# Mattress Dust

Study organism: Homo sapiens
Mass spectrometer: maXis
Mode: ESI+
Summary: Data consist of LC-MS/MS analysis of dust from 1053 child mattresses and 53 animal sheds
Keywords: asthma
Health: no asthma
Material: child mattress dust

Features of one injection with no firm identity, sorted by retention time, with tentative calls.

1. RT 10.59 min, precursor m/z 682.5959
pic 245.226 intensité 39
pic 263.235 intensité 67 C18H31O+
pic 264.243 intensité 57
pic 279.230 intensité 44 C18H31O2+
pic 283.262 intensité 999 C18H35O2+
pic 284.265 intensité 141
pic 285.268 intensité 43
pic 297.244 intensité 88 C18H33O3+
pic 307.261 intensité 206 C20H35O2+
pic 308.265 intensité 52
pic 309.277 intensité 106 C20H37O2+
pic 310.282 intensité 66
pic 311.292 intensité 58 C20H39O2+
pic 322.243 intensité 42
pic 323.258 intensité 53 C20H35O3+
pic 325.272 intensité 69 C20H37O3+
pic 680.578 intensité 108
pic 682.594 intensité 413 precursor
ID: Ion formula probably C41H80NO6+.

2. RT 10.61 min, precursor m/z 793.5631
pic 133.086 intensité 7 C6H13O3+
pic 177.114 intensité 7 C8H17O4+
pic 791.545 intensité 8
pic 793.564 intensité 999 precursor
ID: Ion formula probably C40H82NaO13+.
Candidates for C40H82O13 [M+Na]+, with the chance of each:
- CCCCCCCCCCCCCCCCOCCOCCOCCOCCOCCOCCOCCOCCOCCOCCOCCOCCO: 24%
- other: 76%

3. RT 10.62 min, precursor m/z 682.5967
pic 109.102 intensité 43 C8H13+
pic 144.076 intensité 38
pic 177.113 intensité 49
pic 188.103 intensité 54
pic 263.237 intensité 96 C18H31O+
pic 281.248 intensité 38
pic 283.263 intensité 999 C18H35O2+
pic 284.267 intensité 216
pic 297.240 intensité 71 C18H33O3+
pic 307.262 intensité 168 C20H35O2+
pic 308.267 intensité 55
pic 309.275 intensité 74
pic 311.292 intensité 105 C20H39O2+
pic 323.255 intensité 99 C20H35O3+
pic 325.271 intensité 74 C20H37O3+
pic 326.272 intensité 36
pic 680.584 intensité 91
pic 682.597 intensité 459 precursor
ID: Ion formula probably C41H80NO6+.

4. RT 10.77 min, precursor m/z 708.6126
pic 95.086 intensité 40
pic 121.102 intensité 25
pic 184.072 intensité 24
pic 245.226 intensité 35
pic 263.234 intensité 73 C18H31O+
pic 283.263 intensité 38
pic 307.262 intensité 363 C20H35O2+
pic 308.265 intensité 100
pic 309.277 intensité 999 C20H37O2+
pic 310.281 intensité 273
pic 311.289 intensité 70
pic 323.256 intensité 67 C20H35O3+
pic 325.271 intensité 156 C20H37O3+
pic 326.274 intensité 28
pic 705.510 intensité 193
pic 706.513 intensité 114
pic 706.589 intensité 55
pic 708.611 intensité 588 precursor
ID: Ion formula probably C43H82NO6+.

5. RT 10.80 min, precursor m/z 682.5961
pic 99.045 intensité 33
pic 147.116 intensité 26
pic 227.197 intensité 27
pic 281.242 intensité 22
pic 283.263 intensité 999 C18H35O2+
pic 284.265 intensité 235
pic 285.269 intensité 35
pic 295.225 intensité 29
pic 297.242 intensité 28
pic 307.262 intensité 92 C20H35O2+
pic 309.278 intensité 31
pic 311.292 intensité 131 C20H39O2+
pic 323.258 intensité 390 C20H35O3+
pic 324.260 intensité 141
pic 325.272 intensité 64 C20H37O3+
pic 326.277 intensité 27
pic 680.580 intensité 354
pic 682.595 intensité 214 precursor
ID: Ion formula probably C41H80NO6+.

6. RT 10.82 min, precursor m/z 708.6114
pic 135.120 intensité 32
pic 245.226 intensité 42 C18H29+
pic 261.219 intensité 24
pic 263.236 intensité 51 C18H31O+
pic 283.262 intensité 32
pic 307.261 intensité 255 C20H35O2+
pic 308.265 intensité 77
pic 309.278 intensité 999 C20H37O2+
pic 310.282 intensité 155
pic 311.291 intensité 182 C20H39O2+
pic 312.296 intensité 64
pic 323.258 intensité 75 C20H35O3+
pic 324.261 intensité 32
pic 325.270 intensité 120 C20H37O3+
pic 705.510 intensité 95
pic 706.515 intensité 55
pic 706.597 intensité 77
pic 708.611 intensité 448 precursor
ID: Ion formula probably C43H82NO6+.

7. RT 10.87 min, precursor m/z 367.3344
pic 95.084 intensité 230 C7H11+
pic 105.068 intensité 409 C8H9+
pic 109.100 intensité 221 C8H13+
pic 117.069 intensité 216 C9H9+
pic 131.086 intensité 255 C10H11+
pic 133.099 intensité 409
pic 143.084 intensité 189 C11H11+
pic 145.100 intensité 999 C11H13+
pic 147.117 intensité 765 C11H15+
pic 157.102 intensité 339 C12H13+
pic 159.115 intensité 840
pic 161.133 intensité 375 C12H17+
pic 163.148 intensité 227 C12H19+
pic 173.133 intensité 344 C13H17+ (C14H26 lost)
pic 213.162 intensité 266 C16H21+ (C11H22 lost)
pic 247.242 intensité 310 C18H31+ (C9H12 lost)
pic 367.334 intensité 360 precursor
ID: Ion formula probably C27H43+.

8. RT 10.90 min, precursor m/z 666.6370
pic 269.248 intensité 24
pic 283.260 intensité 120
pic 297.273 intensité 23
pic 309.279 intensité 44 C20H37O2+
pic 310.280 intensité 26
pic 311.293 intensité 999 C20H39O2+
pic 312.297 intensité 193
pic 313.300 intensité 29
pic 664.617 intensité 34
pic 666.636 intensité 264 precursor
ID: Ion formula probably C42H84NO4+.
Candidates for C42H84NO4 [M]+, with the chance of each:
- dimethylbis[2-(octadecanoyloxy)ethyl]azanium, CCCCCCCCCCCCCCCCCC(=O)OCC[N+](C)(C)CCOC(=O)CCCCCCCCCCCCCCCCC: 30%
- other: 70%

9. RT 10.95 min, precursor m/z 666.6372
pic 283.264 intensité 104 C18H35O2+
pic 297.281 intensité 31
pic 309.278 intensité 94 C20H37O2+
pic 310.283 intensité 30
pic 311.294 intensité 999 C20H39O2+
pic 312.298 intensité 215
pic 313.300 intensité 82
pic 325.271 intensité 29
pic 664.627 intensité 43
pic 666.637 intensité 260 precursor
ID: Ion formula probably C42H84NO4+.
Candidates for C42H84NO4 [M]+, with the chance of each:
- dimethylbis[2-(octadecanoyloxy)ethyl]azanium, CCCCCCCCCCCCCCCCCC(=O)OCC[N+](C)(C)CCOC(=O)CCCCCCCCCCCCCCCCC: 30%
- other: 70%

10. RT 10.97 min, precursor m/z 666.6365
pic 264.272 intensité 25
pic 283.262 intensité 52 C18H35O2+
pic 309.279 intensité 60 C20H37O2+
pic 311.293 intensité 999 C20H39O2+
pic 312.296 intensité 265
pic 313.297 intensité 49
pic 339.325 intensité 28
pic 666.636 intensité 269 precursor
ID: Ion formula probably C42H84NO4+.
Candidates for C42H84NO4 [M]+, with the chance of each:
- dimethylbis[2-(octadecanoyloxy)ethyl]azanium, CCCCCCCCCCCCCCCCCC(=O)OCC[N+](C)(C)CCOC(=O)CCCCCCCCCCCCCCCCC: 30%
- other: 70%

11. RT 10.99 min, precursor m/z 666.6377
pic 283.264 intensité 43 C18H35O2+
pic 297.276 intensité 23
pic 309.281 intensité 56 C20H37O2+
pic 310.281 intensité 24
pic 311.294 intensité 999 C20H39O2+
pic 312.297 intensité 224
pic 313.299 intensité 32
pic 339.323 intensité 26
pic 664.621 intensité 32
pic 666.639 intensité 328 precursor
ID: Ion formula probably C42H84NO4+.
Candidates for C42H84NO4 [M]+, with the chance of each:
- dimethylbis[2-(octadecanoyloxy)ethyl]azanium, CCCCCCCCCCCCCCCCCC(=O)OCC[N+](C)(C)CCOC(=O)CCCCCCCCCCCCCCCCC: 30%
- other: 70%

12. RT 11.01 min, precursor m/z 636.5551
pic 95.087 intensité 44 C7H11+
pic 109.103 intensité 46 C8H13+
pic 253.216 intensité 999 C16H29O2+
pic 254.217 intensité 145
pic 255.231 intensité 383 C16H31O2+
pic 256.233 intensité 69
pic 281.247 intensité 823 C18H33O2+
pic 282.249 intensité 189
pic 283.262 intensité 140 C18H35O2+
pic 307.264 intensité 373 C20H35O2+
pic 308.266 intensité 97
pic 309.278 intensité 843 C20H37O2+
pic 310.281 intensité 183
pic 311.290 intensité 106
pic 579.534 intensité 86 C37H71O4+ (C2H3NO lost)
pic 636.556 intensité 473 precursor
ID: Ion formula probably C39H74NO5+.

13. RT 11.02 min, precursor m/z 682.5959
pic 281.247 intensité 77 C18H33O2+
pic 283.263 intensité 999 C18H35O2+
pic 284.265 intensité 210
pic 297.243 intensité 90 C18H33O3+
pic 307.261 intensité 69 C20H35O2+
pic 309.285 intensité 107
pic 311.295 intensité 212 C20H39O2+
pic 312.296 intensité 68
pic 323.256 intensité 293 C20H35O3+
pic 324.259 intensité 112
pic 325.273 intensité 423 C20H37O3+
pic 326.274 intensité 156
pic 679.435 intensité 289
pic 680.442 intensité 241
pic 680.586 intensité 131
pic 682.595 intensité 346 precursor
ID: Ion formula probably C41H80NO6+.

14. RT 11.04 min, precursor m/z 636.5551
pic 95.085 intensité 39
pic 253.216 intensité 895 C16H29O2+
pic 254.219 intensité 227
pic 255.232 intensité 721 C16H31O2+
pic 256.236 intensité 163
pic 281.247 intensité 555 C18H33O2+
pic 282.249 intensité 90
pic 283.261 intensité 72 C18H35O2+
pic 307.262 intensité 482 C20H35O2+
pic 308.266 intensité 94
pic 309.278 intensité 999 C20H37O2+
pic 310.281 intensité 199
pic 311.291 intensité 109 C20H39O2+
pic 579.534 intensité 59 C37H71O4+ (C2H3NO lost)
pic 636.555 intensité 501 precursor
ID: Ion formula probably C39H74NO5+.

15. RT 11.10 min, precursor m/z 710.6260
pic 245.225 intensité 54 C18H29+
pic 283.264 intensité 99 C18H35O2+
pic 307.262 intensité 312 C20H35O2+
pic 309.276 intensité 462 C20H37O2+
pic 310.280 intensité 109
pic 311.293 intensité 999 C20H39O2+
pic 312.297 intensité 230
pic 313.300 intensité 87
pic 323.253 intensité 112
pic 324.258 intensité 57
pic 325.273 intensité 359 C20H37O3+
pic 326.275 intensité 106
pic 707.604 intensité 56
pic 708.458 intensité 97
pic 708.607 intensité 267
pic 708.964 intensité 165
pic 710.626 intensité 473 precursor
ID: Ion formula probably C43H84NO6+.

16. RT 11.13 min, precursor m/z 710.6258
pic 135.116 intensité 39
pic 245.227 intensité 59 C18H29+
pic 263.236 intensité 61 C18H31O+
pic 283.261 intensité 121 C18H35O2+
pic 297.277 intensité 39
pic 305.254 intensité 47
pic 307.262 intensité 313 C20H35O2+
pic 308.264 intensité 73
pic 309.276 intensité 264 C20H37O2+
pic 310.281 intensité 92
pic 311.294 intensité 999 C20H39O2+
pic 312.297 intensité 273
pic 323.258 intensité 178 C20H35O3+
pic 325.272 intensité 341 C20H37O3+
pic 708.462 intensité 60
pic 708.613 intensité 152
pic 708.964 intensité 37
pic 710.628 intensité 425 precursor
ID: Ion formula probably C43H84NO6+.

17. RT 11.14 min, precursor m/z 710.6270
pic 245.225 intensité 50 C18H29+
pic 263.235 intensité 60 C18H31O+
pic 283.262 intensité 89 C18H35O2+
pic 297.277 intensité 40 C19H37O2+
pic 307.262 intensité 345 C20H35O2+
pic 308.265 intensité 63
pic 309.277 intensité 166 C20H37O2+
pic 310.280 intensité 42
pic 311.293 intensité 999 C20H39O2+
pic 312.297 intensité 275
pic 313.301 intensité 71
pic 323.257 intensité 69 C20H35O3+
pic 324.263 intensité 54
pic 325.273 intensité 241 C20H37O3+
pic 326.279 intensité 73
pic 456.365 intensité 36
pic 708.612 intensité 120
pic 710.626 intensité 562 precursor
ID: Ion formula probably C43H84NO6+.

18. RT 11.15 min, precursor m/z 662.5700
pic 95.084 intensité 28
pic 109.100 intensité 23
pic 279.232 intensité 59
pic 281.246 intensité 999
pic 282.249 intensité 158
pic 283.262 intensité 301 C18H35O2+
pic 284.265 intensité 44
pic 305.246 intensité 126
pic 306.251 intensité 30
pic 307.263 intensité 656
pic 308.264 intensité 136
pic 309.277 intensité 87
pic 311.294 intensité 508 C20H39O2+
pic 312.297 intensité 26
pic 333.292 intensité 23
pic 659.467 intensité 25
pic 660.466 intensité 36
pic 662.571 intensité 375 precursor
ID: Ion formula probably C39H77NNaO5+. Another ion of the same compound would help confirm this.

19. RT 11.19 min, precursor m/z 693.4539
pic 171.101 intensité 25 C9H15O3+
pic 211.094 intensité 112
pic 227.126 intensité 32
pic 283.260 intensité 68
pic 297.276 intensité 28 C19H37O2+
pic 307.265 intensité 17 C20H35O2+
pic 308.266 intensité 18
pic 309.274 intensité 34 C18H38NaO2+
pic 311.293 intensité 110 C20H39O2+
pic 323.261 intensité 20 C20H35O3+
pic 437.214 intensité 101 C21H34NaO8+
pic 438.215 intensité 26
pic 483.367 intensité 42
pic 505.348 intensité 134
pic 506.352 intensité 68
pic 691.446 intensité 20
pic 691.515 intensité 21
pic 693.453 intensité 999 precursor
ID: Ion formula probably C37H66NaO10+.

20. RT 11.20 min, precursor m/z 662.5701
pic 107.085 intensité 26
pic 123.118 intensité 26
pic 135.116 intensité 45 C10H15+
pic 149.132 intensité 22
pic 279.232 intensité 51 C18H31O2+
pic 281.246 intensité 521 C18H33O2+
pic 282.250 intensité 103
pic 283.262 intensité 999 C18H35O2+
pic 284.265 intensité 231
pic 285.269 intensité 24
pic 305.246 intensité 522 C20H33O2+
pic 306.250 intensité 118
pic 307.262 intensité 337 C20H35O2+
pic 308.265 intensité 63
pic 309.276 intensité 107 C20H37O2+
pic 310.283 intensité 23
pic 311.292 intensité 301 C20H39O2+
pic 662.571 intensité 506 precursor
ID: Ion formula probably C41H76NO5+.

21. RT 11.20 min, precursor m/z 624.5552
pic 227.199 intensité 119 C14H27O2+
pic 241.215 intensité 231 C15H29O2+
pic 253.214 intensité 684 C16H29O2+
pic 254.218 intensité 135
pic 255.231 intensité 999 C16H31O2+
pic 256.235 intensité 190
pic 267.230 intensité 265 C17H31O2+
pic 269.247 intensité 735 C17H33O2+
pic 270.250 intensité 140
pic 281.246 intensité 912 C18H33O2+
pic 282.250 intensité 173
pic 283.261 intensité 794 C18H35O2+
pic 284.263 intensité 131
pic 295.262 intensité 586 C19H35O2+
pic 296.264 intensité 115
pic 297.277 intensité 259 C19H37O2+
pic 309.279 intensité 340 C20H37O2+
pic 624.556 intensité 685 precursor
ID: Ion formula probably C38H74NO5+.

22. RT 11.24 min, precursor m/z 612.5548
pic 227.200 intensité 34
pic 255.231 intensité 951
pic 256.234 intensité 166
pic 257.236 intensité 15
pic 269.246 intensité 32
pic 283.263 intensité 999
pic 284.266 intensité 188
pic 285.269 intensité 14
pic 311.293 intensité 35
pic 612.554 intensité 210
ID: No formula scored well. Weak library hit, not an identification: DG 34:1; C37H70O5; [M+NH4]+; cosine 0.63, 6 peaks.

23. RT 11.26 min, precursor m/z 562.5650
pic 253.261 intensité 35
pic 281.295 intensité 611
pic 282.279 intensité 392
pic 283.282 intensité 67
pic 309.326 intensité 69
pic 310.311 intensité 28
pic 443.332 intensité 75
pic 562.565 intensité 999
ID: Ranked ion formulas (unconfirmed): C36H72N3O+ 0.08. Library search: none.

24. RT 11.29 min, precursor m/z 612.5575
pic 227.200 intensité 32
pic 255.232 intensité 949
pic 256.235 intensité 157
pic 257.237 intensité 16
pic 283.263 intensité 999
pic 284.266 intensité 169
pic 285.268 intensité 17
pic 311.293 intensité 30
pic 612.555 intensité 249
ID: No formula scored well. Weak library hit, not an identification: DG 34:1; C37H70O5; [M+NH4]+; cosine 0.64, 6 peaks.

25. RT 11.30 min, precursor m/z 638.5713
pic 253.215 intensité 16
pic 255.231 intensité 999 C16H31O2+
pic 256.235 intensité 174
pic 257.237 intensité 19
pic 269.246 intensité 11
pic 281.247 intensité 579 C18H33O2+
pic 282.249 intensité 94
pic 283.262 intensité 564 C18H35O2+
pic 284.266 intensité 93
pic 285.267 intensité 18
pic 295.259 intensité 10
pic 307.260 intensité 10
pic 309.278 intensité 922 C20H37O2+
pic 310.281 intensité 175
pic 311.290 intensité 74
pic 312.289 intensité 10
pic 579.532 intensité 16
pic 638.570 intensité 463 precursor
ID: Ion C39H76NO5+, likely [M]+ of C39H76NO5; structure open.
Candidates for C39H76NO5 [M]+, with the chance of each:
- CCCCCCCCC=CCCCCCCCC(=O)OCC[N+](C)(CCO)CCOC(=O)CCCCCCCCCCCCC (in silico): 15%
- other: 85%
